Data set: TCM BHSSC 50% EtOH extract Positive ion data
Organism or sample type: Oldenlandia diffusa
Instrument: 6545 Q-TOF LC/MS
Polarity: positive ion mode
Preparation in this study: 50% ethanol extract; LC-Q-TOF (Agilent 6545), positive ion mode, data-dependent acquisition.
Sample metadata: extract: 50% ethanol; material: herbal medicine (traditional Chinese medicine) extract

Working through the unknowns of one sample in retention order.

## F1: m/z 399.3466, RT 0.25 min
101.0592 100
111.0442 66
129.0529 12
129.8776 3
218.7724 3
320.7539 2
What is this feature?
Likely formula C24H46O4 ([M+H]+, ion C24H47O4+). Class: Fatty Acyls. Confidence 0.99.
Possible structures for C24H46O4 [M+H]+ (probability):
  0.15 bis(7-methyloctyl) hexanedioate, CC(C)CCCCCCOC(=O)CCCCC(=O)OCCCCCCC(C)C
  0.85 not listed
Peaks:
  m/z 101.0592 C5H9O2+
  m/z 111.0442 C6H7O2+

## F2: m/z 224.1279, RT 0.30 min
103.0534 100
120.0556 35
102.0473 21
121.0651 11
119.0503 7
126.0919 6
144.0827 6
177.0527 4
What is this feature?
Candidate ion formulas, none certain: C12H18NO3+ (58% of fragment height). The first would be C12H17NO3 as [M+H]+. Assuming C12H18NO3+: peaks explained: 121.0651 C8H9O+, 103.0534 C8H7+.

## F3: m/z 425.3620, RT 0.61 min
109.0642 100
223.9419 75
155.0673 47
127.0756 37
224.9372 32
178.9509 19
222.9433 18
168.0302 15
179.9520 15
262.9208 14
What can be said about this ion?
[M+H]+ of C26H48O4; best candidate, uncertain: DINCH, CC(C)CCCCCCOC(=O)C1CCCCC1C(=O)OCCCCCCC(C)C. Some main peaks are unassigned, so the spectrum may be mixed.

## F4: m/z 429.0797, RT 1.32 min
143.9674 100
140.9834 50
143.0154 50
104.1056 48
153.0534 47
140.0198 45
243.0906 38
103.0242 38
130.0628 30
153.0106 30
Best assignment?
Ion formula probably C16H22KO11+. This ion alone may not settle the call. Some main peaks are unassigned, so the spectrum may be mixed.

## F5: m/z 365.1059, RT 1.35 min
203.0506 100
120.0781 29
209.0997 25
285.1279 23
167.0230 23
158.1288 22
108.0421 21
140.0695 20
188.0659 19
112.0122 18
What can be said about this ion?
Composition C12H22NaO11+; not identified further. A better scan would help confirm this. Some main peaks are unassigned, so the spectrum may be mixed.

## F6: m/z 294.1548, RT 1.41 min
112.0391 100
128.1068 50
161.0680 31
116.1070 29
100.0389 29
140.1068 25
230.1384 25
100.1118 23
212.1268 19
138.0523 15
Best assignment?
Candidate ion formulas, none certain: C12H24NO7+ (93% of fragment height). Assuming C12H24NO7+: fragment formulas: 230.1384 C11H20NO4+, 212.1268 C11H18NO3+. Losses from the precursor: CH2O2 + H2O to 230.1384.

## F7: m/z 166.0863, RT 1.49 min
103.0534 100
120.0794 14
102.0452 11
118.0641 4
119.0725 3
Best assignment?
[M+H]+ of C9H11NO2; best candidate, uncertain: Phenylalanine, NC(Cc1ccccc1)C(=O)O. Confidence 0.66.
Possible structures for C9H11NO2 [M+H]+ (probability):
  0.66 Phenylalanine, NC(Cc1ccccc1)C(=O)O
  0.34 not listed
Peaks:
  m/z 102.0452 C8H6+•
  m/z 103.0534 C8H7+ loss of CH5NO2
  m/z 120.0794 C8H10N+ loss of CH2O2

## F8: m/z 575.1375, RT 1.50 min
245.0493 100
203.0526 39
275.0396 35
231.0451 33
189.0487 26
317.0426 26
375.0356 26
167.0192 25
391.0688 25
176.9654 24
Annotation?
Ion formula probably C25H28NaO14+. A better scan would help confirm this. Confidence 0.78.
Peaks:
  m/z 176.9654 C4HO8+
  m/z 203.0526 C6H12NaO6+
  m/z 245.0493 C6H13O10+
  m/z 275.0396 C10H11O9+
  m/z 317.0426 C17H10NaO5+
  m/z 375.0356 C17H11O10+
